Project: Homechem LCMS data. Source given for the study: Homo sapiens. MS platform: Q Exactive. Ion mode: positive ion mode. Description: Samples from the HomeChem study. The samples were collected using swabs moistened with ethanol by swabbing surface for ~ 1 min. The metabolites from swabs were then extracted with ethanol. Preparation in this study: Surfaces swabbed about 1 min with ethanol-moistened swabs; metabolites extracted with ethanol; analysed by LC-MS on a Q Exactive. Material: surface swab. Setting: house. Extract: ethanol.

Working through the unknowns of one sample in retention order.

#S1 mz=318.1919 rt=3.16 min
abundant (>25%)	89.0597 [C4H9O2+],99.0439 [C5H7O2+],107.0490 [C7H7O+],108.0523,123.0800 [C8H11O+ (loss of C7H17NO5)],125.0595 [C7H9O2+ (loss of C8H19NO4)],152.0814,165.0910 [C10H13O2+ (loss of C5H15NO4)],180.1131,183.1013 [C10H15O3+ (loss of C5H13NO3)],226.1544,283.1537 [C15H23O5+ (loss of H2O + NH3)]
less abundant (5-25%)	93.0699 [C7H9+],133.0646 [C9H9O+ (loss of C6H19NO5)],137.0958 [C9H13O+ (loss of C6H15NO5)],147.0802 [C10H11O+ (loss of C5H17NO5)],254.1893,300.1961
What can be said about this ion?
Tentative composition C15H28NO6+. Estimated probability 0.53.

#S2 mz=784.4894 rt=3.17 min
abundant (>25%)	89.0596 [C4H9O2+ (piece *CCOCCO)],133.0857 [C6H13O3+ (piece *CCOCCOCCO)]
less abundant (5-25%)	87.0440 [C4H7O2+],177.1121 [C8H17O4+ (piece *CCOCCOCCOCCO)]
low abundance (<5%)	107.0705,131.0699,176.8792,205.1708,371.1364,452.1008,478.0929,500.6613
Best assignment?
[M+NH4]+ of C34H70O18, probably HO-PEG17-OH, OCCOCCOCCOCCOCCOCCOCCOCCOCCOCCOCCOCCOCCOCCOCCOCCOCCO. Class: Organooxygen compounds. Estimated probability 0.87.
Candidates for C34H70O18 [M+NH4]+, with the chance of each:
HO-PEG17-OH, OCCOCCOCCOCCOCCOCCOCCOCCOCCOCCOCCOCCOCCOCCOCCOCCOCCO (0.87)
none of these (0.13)

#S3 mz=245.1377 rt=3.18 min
abundant (>25%)	114.0548,121.1010 [C9H13+ (loss of C3H8O5)],125.0707,153.0656,163.1114 [C11H15O+ (loss of CH6O4)],245.1391 [precursor]
less abundant (5-25%)	79.0543 [C6H7+ (loss of C6H14O5)],81.0699 [C6H9+ (loss of C6H12O5)],93.0698 [C7H9+ (loss of C5H12O5)],97.1010 [C7H13+ (loss of C5H8O5)],107.0853 [C8H11+ (loss of C4H10O5)],110.0599,125.0957 [C8H13O+ (loss of C4H8O4)],135.1167 [C10H15+ (loss of C2H6O5)],139.1116 [C9H15O+ (loss of C3H6O4)],143.0700 [C7H11O3+ (loss of C5H10O2)],145.1011 [C11H13+ (loss of CH8O5)],227.1246
Identity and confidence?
Tentative composition C12H21O5+. Estimated probability 0.51.

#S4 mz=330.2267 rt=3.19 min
abundant (>25%)	85.0284 [C4H5O2+],330.2276 [precursor]
less abundant (5-25%)	81.0700 [C6H9+],109.1010 [C8H13+],123.1166 [C9H15+],125.0959 [C8H13O+],137.0957 [C9H13O+ (loss of C8H19NO4)],141.1275 [C9H17O+ (loss of C8H15NO4)],149.0961 [C10H13O+ (loss of C7H19NO4)],150.0991,167.1068 [C10H15O2+ (loss of C7H17NO3)],168.1100,196.1041,253.1435 [C14H21O4+ (loss of C3H11NO)],267.1587 [C15H23O4+ (loss of C2H9NO)],276.1673,282.1786,294.1777
Annotation?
Tentative composition C17H32NO5+. Class: Fatty Acyls. Estimated probability 0.81.

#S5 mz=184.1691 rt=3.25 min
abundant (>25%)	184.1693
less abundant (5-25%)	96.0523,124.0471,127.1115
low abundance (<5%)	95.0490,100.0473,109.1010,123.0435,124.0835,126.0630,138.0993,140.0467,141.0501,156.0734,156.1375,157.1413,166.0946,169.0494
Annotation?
Tentative composition C11H22NO+. The call may need more than this one scan.

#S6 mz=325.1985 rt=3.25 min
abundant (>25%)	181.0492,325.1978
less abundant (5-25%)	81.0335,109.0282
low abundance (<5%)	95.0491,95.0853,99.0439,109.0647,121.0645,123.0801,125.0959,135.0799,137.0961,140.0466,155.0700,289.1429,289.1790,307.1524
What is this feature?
Tentative composition C16H30NaO5+. Another ion of the same compound would help confirm this.

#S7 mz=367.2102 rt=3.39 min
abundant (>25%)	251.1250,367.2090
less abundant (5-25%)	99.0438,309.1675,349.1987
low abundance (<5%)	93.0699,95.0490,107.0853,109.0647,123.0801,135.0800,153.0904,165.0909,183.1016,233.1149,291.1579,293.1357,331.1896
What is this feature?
Probably not a sample metabolite as such: magnesium adduct ion, MgC16H36O5Cl+. Estimated probability 0.67.

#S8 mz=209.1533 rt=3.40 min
abundant (>25%)	93.0697 [C7H9+ (loss of C6H12O2)],99.0439 [C5H7O2+ (loss of C8H14)],107.0853 [C8H11+ (loss of C5H10O2)],109.0646 [C7H9O+ (loss of C6H12O)],121.0646 [C8H9O+ (loss of C5H12O)],121.1009 [C9H13+ (loss of C4H8O2)],123.0803 [C8H11O+ (loss of C5H10O)],133.1009 [C10H13+ (loss of C3H8O2)],135.0801 [C9H11O+ (loss of C4H10O)],145.1009 [C11H13+ (loss of C2H8O2)],149.0595,149.0957 [C10H13O+ (loss of C3H8O)],151.1115 [C10H15O+ (loss of C3H6O)],153.0906 [C9H13O2+ (loss of C4H8)],163.1115 [C11H15O+ (loss of C2H6O)],177.0542,191.1062,209.1530 [precursor]
Best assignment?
Ion C13H21O2+, likely [M+H]+ of C13H20O2; structure open. Estimated probability 0.85.
Candidates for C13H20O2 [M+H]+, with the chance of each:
CC(=O)C=CC12OC1(C)CCCC2(C)C (0.17)
hydroxy-beta-ionone, CC(=O)C=CC1=C(C)CC(O)CC1(C)C (0.07)
CC(=O)C=CC1C(C)=CCC(O)C1(C)C (0.04)
none of these (0.72)

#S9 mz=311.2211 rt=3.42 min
abundant (>25%)	93.0698 [C7H9+],95.0854 [C7H11+],99.0438 [C5H7O2+],107.0853 [C8H11+],109.0647 [C7H9O+],111.0803 [C7H11O+],119.0852 [C9H11+ (loss of C9H20O4)],121.1009 [C9H13+ (loss of C9H18O4)],123.0801 [C8H11O+ (loss of C10H20O3)],125.0959 [C8H13O+ (loss of C10H18O3)],127.0750 [C7H11O2+ (loss of C11H20O2)],127.1114 [C8H15O+ (loss of C10H16O3)],149.0957 [C10H13O+ (loss of C8H18O3)],156.0111,156.0766,171.1166 [C13H15+ (loss of C5H16O4)],225.1114 [C12H17O4+ (loss of C6H14)],293.1737
What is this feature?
Composition C18H31O4+; not identified further. Estimated probability 0.99.

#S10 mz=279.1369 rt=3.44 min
abundant (>25%)	211.0749 [C14H11O2+ (loss of C5H8)],225.0906 [C15H13O2+ (loss of C4H6)],237.0906 [C16H13O2+ (loss of C3H6)],279.1370 [precursor]
less abundant (5-25%)	79.0543 [C6H7+],81.0699 [C6H9+ (loss of C13H10O2)],107.0489 [C7H7O+ (loss of C12H12O)],109.0645 [C7H9O+ (loss of C12H10O)],116.0618 [C9H8+•],117.0696 [C9H9+ (loss of C10H10O2)],123.0438 [C7H7O2+ (loss of C12H12)],131.0489 [C9H7O+ (loss of C10H12O)],132.0567 [C9H8O+•],133.0645 [C9H9O+ (loss of C10H10O)],135.0801 [C9H11O+ (loss of C10H8O)],145.0644 [C10H9O+ (loss of C9H10O)],199.0748 [C13H11O2+ (loss of C6H8)],223.0749 [C15H11O2+ (loss of C4H8)]
Identity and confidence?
Ion C19H19O2+, likely [M+H]+ of C19H18O2; structure open. Estimated probability 0.79.
Candidates, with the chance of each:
Oc1ccc2cc1Oc1ccc(cc1)CCC=CC=CC2 as [M+H]+ (0.26)
Oc1ccc2cc1Oc1ccc(cc1)CCC=CC(O)CC2 as [M+H-H2O]+ (0.04)
none of these (0.70)

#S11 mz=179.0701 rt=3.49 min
abundant (>25%)	119.0490 [C8H7O+ (loss of C2H4O2)],147.0437 [C9H7O2+ (loss of CH4O)]
less abundant (5-25%)	91.0541 [C7H7+ (loss of C3H4O3)],133.1008,179.0700 [precursor]
low abundance (<5%)	93.0697,105.0697,119.0852,121.0646,123.0801,133.0648,137.0592,137.0959,151.0387 [C8H7O3+ (loss of C2H4)],151.0749,151.1117,161.0593,161.0955
Which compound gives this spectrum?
[M+H]+ of C10H10O3; a weak lead is Methyl 4-hydroxycinnamate, COC(=O)C=Cc1ccc(O)cc1 or something close to it. Estimated probability 0.53.
Candidates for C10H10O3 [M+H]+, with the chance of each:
Methyl 4-hydroxycinnamate, COC(=O)C=Cc1ccc(O)cc1 (0.19)
Coniferyl aldehyde, COc1cc(C=CC=O)ccc1O (0.07)
none of these (0.74)

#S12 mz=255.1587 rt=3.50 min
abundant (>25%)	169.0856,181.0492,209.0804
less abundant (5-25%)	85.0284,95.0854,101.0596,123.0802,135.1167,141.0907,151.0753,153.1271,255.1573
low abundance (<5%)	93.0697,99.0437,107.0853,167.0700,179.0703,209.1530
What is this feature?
Ion C14H23O4+, likely [M+H]+ of C14H22O4; structure open. Some main peaks are unassigned, so the spectrum may be mixed.

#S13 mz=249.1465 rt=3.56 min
abundant (>25%)	249.1462 [precursor]
less abundant (5-25%)	81.0700 [C6H9+ (loss of C7H13NaO3)],93.0698 [C7H9+ (loss of C6H13NaO3)],105.0698 [C8H9+ (loss of C5H13NaO3)],107.0852 [C8H11+ (loss of C5H11NaO3)],109.0647 [C7H9O+ (loss of C6H13NaO2)],119.0850 [C9H11+ (loss of C4H11NaO3)],121.0646 [C8H9O+ (loss of C5H13NaO2)],131.0853 [C10H11+ (loss of C3H11NaO3)],133.1011 [C10H13+ (loss of C3H9NaO3)],145.1010 [C11H13+ (loss of C2H9NaO3)],147.1164 [C11H15+ (loss of C2H7NaO3)],163.1116 [C11H15O+ (loss of C2H7NaO2)],171.1167 [C13H15+ (loss of H7NaO3)],173.0957,189.1270 [C13H17O+ (loss of H5NaO2)],191.1062,231.1372
Best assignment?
Ion C13H22NaO3+, likely [M+Na]+ of C13H22O3; structure open. Another ion of the same compound would help confirm this. Estimated probability 0.74.

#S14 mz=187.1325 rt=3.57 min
abundant (>25%)	95.0853 [C7H11+ (loss of C3H8O3)],131.0850,145.1011,159.0804,159.1167
less abundant (5-25%)	81.0700 [C6H9+ (loss of C4H10O3)],91.0546 [C7H7+ (loss of C3H12O3)],95.0491 [C6H7O+ (loss of C4H12O2)],97.0648 [C6H9O+ (loss of C4H10O2)],105.0699 [C8H9+ (loss of C2H10O3)],117.0697 [C9H9+ (loss of CH10O3)],123.0803 [C8H11O+ (loss of C2H8O2)],129.0697,141.0698,141.0905 [C8H13O2+ (loss of C2H6O)],145.0646,159.1019 [C8H15O3+ (loss of C2H4)],169.1006
Which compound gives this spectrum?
Ion C10H19O3+, likely [M+H]+ of C10H18O3; structure open. Estimated probability 0.80.

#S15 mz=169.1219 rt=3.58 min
abundant (>25%)	81.0699 [C6H9+ (loss of C4H8O2)],93.0696 [C7H9+ (loss of C3H8O2)],95.0490 [C6H7O+ (loss of C4H10O)],95.0854 [C7H11+ (loss of C3H6O2)],97.0647 [C6H9O+ (loss of C4H8O)],99.0074,99.0439 [C5H7O2+ (loss of C5H10)],105.0695 [C8H9+ (loss of C2H8O2)],109.0284,109.0646 [C7H9O+ (loss of C3H8O)],109.1008 [C8H13+ (loss of C2H4O2)],111.0803 [C7H11O+ (loss of C3H6O)],123.0802 [C8H11O+ (loss of C2H6O)],123.1165 [C9H15+ (loss of CH2O2)],125.0595 [C7H9O2+ (loss of C3H8)],141.0544,151.0747,169.1218 [precursor]
Best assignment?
Ion C10H17O2+, likely [M+H]+ of C10H16O2; structure open. Estimated probability 0.76.

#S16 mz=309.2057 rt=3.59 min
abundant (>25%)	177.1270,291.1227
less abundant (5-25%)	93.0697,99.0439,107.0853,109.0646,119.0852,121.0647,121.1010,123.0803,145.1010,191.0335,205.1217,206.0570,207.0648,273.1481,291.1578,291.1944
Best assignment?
Tentative composition C18H29O4+. Some main peaks are unassigned, so the spectrum may be mixed.

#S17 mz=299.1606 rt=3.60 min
abundant (>25%)	83.0855 [C6H11+],98.9840 [H4O4P+],99.0439 [C5H7O2+],101.0959 [C6H13O+ (loss of C6H15O5P)],125.0958 [C8H13O+ (loss of C4H15O5P)],199.0726 [C6H16O5P+ (loss of C6H12O)]
less abundant (5-25%)	95.0852 [C7H11+],107.0852 [C8H11+ (loss of C4H17O6P)],109.0644 [C7H9O+ (loss of C5H19O5P)],109.1009 [C8H13+ (loss of C4H15O6P)],111.0801 [C7H11O+ (loss of C5H17O5P)],119.0855 [C9H11+ (loss of C3H17O6P)],123.0803 [C8H11O+ (loss of C4H17O5P)],125.0594 [C7H9O2+ (loss of C5H19O4P)],137.0964 [C9H13O+ (loss of C3H15O5P)],143.0099 [C2H8O5P+ (loss of C10H20O)],145.1008 [C11H13+ (loss of CH15O6P)],149.0592 [C9H9O2+ (loss of C3H19O4P)]
Which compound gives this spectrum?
Likely Bis(2-butoxyethyl) hydrogen phosphate, CCCCOCCOP(=O)(O)OCCOCCCC or a close isomer (C12H27O6P, [M+H]+). Class: Organic phosphoric acids and derivatives. Estimated probability 0.78.
Candidates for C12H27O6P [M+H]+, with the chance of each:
Bis(2-butoxyethyl) hydrogen phosphate, CCCCOCCOP(=O)(O)OCCOCCCC (0.42)
none of these (0.58)

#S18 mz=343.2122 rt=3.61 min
abundant (>25%)	181.0492 [C9H9O4+ (loss of C9H22O2)]
less abundant (5-25%)	79.0544 [C6H7+],81.0335 [C5H5O+],81.0701 [C6H9+],83.0491 [C5H7O+],93.0698 [C7H9+],95.0490 [C6H7O+],95.0855 [C7H11+],97.0648 [C6H9O+],97.1012 [C7H13+],99.0441 [C5H7O2+],107.0489 [C7H7O+],107.0852 [C8H11+],109.0649 [C7H9O+],109.1008 [C8H13+],111.0802 [C7H11O+],119.0848 [C9H11+],125.0958 [C8H13O+]
Best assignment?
Tentative composition C18H31O6+. Estimated probability 0.81.

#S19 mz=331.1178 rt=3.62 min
abundant (>25%)	271.0962 [C16H15O4+ (loss of C2H4O2)],316.0895,331.1159 [precursor]
less abundant (5-25%)	97.1011 [C7H13+],99.0441 [C5H7O2+],125.0598 [C7H9O2+],125.0960 [C8H13O+],137.0595 [C8H9O2+ (loss of C10H10O4)],183.0807 [C13H11O+ (loss of C5H8O5)],211.0752 [C14H11O2+ (loss of C4H8O4)],238.0621 [C15H10O3+•],239.0703 [C15H11O3+ (loss of C3H8O3)],256.0726 [C15H12O4+•],270.0844,284.0673 [C16H12O5+•],298.0831 [C17H14O5+•],299.0910 [C17H15O5+ (loss of CH4O)],313.1092
Best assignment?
Ion C18H19O6+, likely [M+H]+ of C18H18O6; structure open. Estimated probability 0.79.

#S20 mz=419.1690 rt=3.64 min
abundant (>25%)	95.0492 [C6H7O+],95.0856 [C7H11+],107.0851 [C8H11+],109.0643 [C7H9O+],111.0802 [C7H11O+],123.0803 [C8H11O+],125.0959 [C8H13O+],135.0805 [C9H11O+],139.0749 [C8H11O2+],167.0698 [C9H11O3+],173.0594 [C11H9O2+],181.0489 [C9H9O4+],217.0858 [C13H13O3+],315.0848 [C17H15O6+ (loss of C5H12O2)],330.1091 [C18H18O6+•],401.2301
less abundant (5-25%)	121.1011 [C9H13+],205.0850 [C12H13O3+]
Annotation?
Tentatively syringaresinol, COc1cc(C2OCC3C(c4cc(OC)c(O)c(OC)c4)OCC23)cc(OC)c1O (C22H26O8, [M+H]+). Estimated probability 0.52.
Candidates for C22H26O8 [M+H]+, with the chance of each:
syringaresinol, COc1cc(C2OCC3C(c4cc(OC)c(O)c(OC)c4)OCC23)cc(OC)c1O (0.52)
none of these (0.48)

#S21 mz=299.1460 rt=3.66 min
abundant (>25%)	99.0438 [C5H7O2+],299.1467 [precursor]
less abundant (5-25%)	81.0699 [C6H9+],91.0541 [C7H7+],93.0696 [C7H9+],101.0595 [C5H9O2+ (loss of C8H15NaO4)],105.0698 [C8H9+ (loss of C5H15NaO6)],107.0491 [C7H7O+ (loss of C6H17NaO5)],107.0853 [C8H11+ (loss of C5H13NaO6)],109.0647 [C7H9O+ (loss of C6H15NaO5)],111.0440 [C6H7O2+ (loss of C7H17NaO4)],111.0804 [C7H11O+ (loss of C6H13NaO5)],123.0803 [C8H11O+ (loss of C5H13NaO5)],125.0597 [C7H9O2+ (loss of C6H15NaO4)],133.1011 [C10H13+ (loss of C3H11NaO6)],137.0956 [C9H13O+ (loss of C4H11NaO5)],151.1116 [C10H15O+ (loss of C3H9NaO5)],165.0908 [C10H13O2+ (loss of C3H11NaO4)]
What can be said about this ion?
Tentative composition C13H24NaO6+. Another ion of the same compound would help confirm this. Estimated probability 0.67.

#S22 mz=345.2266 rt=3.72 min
abundant (>25%)	79.0543 [C6H7+],83.0855 [C6H11+],97.1011 [C7H13+],111.0803 [C7H11O+],125.0959 [C8H13O+],217.1430 [C11H21O4+ (loss of C7H12O2)]
less abundant (5-25%)	81.0698 [C6H9+],83.0491 [C5H7O+],91.0541 [C7H7+],93.0697 [C7H9+],95.0855 [C7H11+],107.0853 [C8H11+],111.0439 [C6H7O2+],129.0907 [C7H13O2+],143.1068 [C8H15O2+],199.1331 [C11H19O3+ (loss of C7H14O3)],313.1059,345.2281 [precursor]
Which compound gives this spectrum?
Tentative composition C18H33O6+.

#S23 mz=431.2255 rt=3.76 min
abundant (>25%)	81.0699 [C6H9+],83.0855 [C6H11+],95.0854 [C7H11+],97.1011 [C7H13+],123.0802 [C8H11O+],125.0959 [C8H13O+],151.0751 [C9H11O2+],189.1118 [C9H17O4+],227.1274 [C12H19O4+],287.1485 [C14H23O6+ (loss of C7H12O3)]
less abundant (5-25%)	79.0543 [C6H7+],105.0698 [C8H9+],107.0853 [C8H11+],133.0646 [C9H9O+],135.0804 [C9H11O+],171.1015 [C9H15O3+],245.1379 [C12H21O5+ (loss of C9H14O4)],413.2170 [C21H33O8+ (loss of H2O)]
Which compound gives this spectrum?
Tentative composition C21H35O9+.

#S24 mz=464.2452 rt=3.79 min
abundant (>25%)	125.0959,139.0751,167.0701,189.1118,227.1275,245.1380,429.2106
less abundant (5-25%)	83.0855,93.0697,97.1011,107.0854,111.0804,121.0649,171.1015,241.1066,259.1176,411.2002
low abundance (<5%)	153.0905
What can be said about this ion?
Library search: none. Formula: undetermined. Fragments with one fitting formula: 171.1015 C9H15O3+, 125.0959 C8H13O+, 121.0649 C8H9O+, 111.0804 C7H11O+, 107.0854 C8H11+, 97.1011 C7H13+, 93.0697 C7H9+, 83.0855 C6H11+.

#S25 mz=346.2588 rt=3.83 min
abundant (>25%)	125.0959 [C8H13O+],127.1114 [C8H15O+],155.1063 [C9H15O2+ (loss of C9H21NO3)],275.1997 [C18H27O2+ (loss of H9NO3)],293.2108 [C18H29O3+ (loss of 2 H2O + NH3)],311.2201 [C18H31O4+ (loss of H2O + NH3)]
less abundant (5-25%)	85.0284 [C4H5O2+],99.0440 [C5H7O2+],107.0853 [C8H11+],123.0802 [C8H11O+],149.0957 [C10H13O+ (loss of C8H23NO4)],151.1118 [C10H15O+ (loss of C8H21NO4)],165.1269 [C11H17O+ (loss of C7H19NO4)],169.1218 [C10H17O2+ (loss of C8H19NO3)],181.1216 [C11H17O2+ (loss of C7H19NO3)],189.1270 [C13H17O+ (loss of C5H19NO4)],193.1584,257.1891 [C18H25O+ (loss of H11NO4)]
Identity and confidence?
Ion C18H36NO5+, likely [M+NH4]+ of C18H32O5; structure open. Estimated probability 0.88.
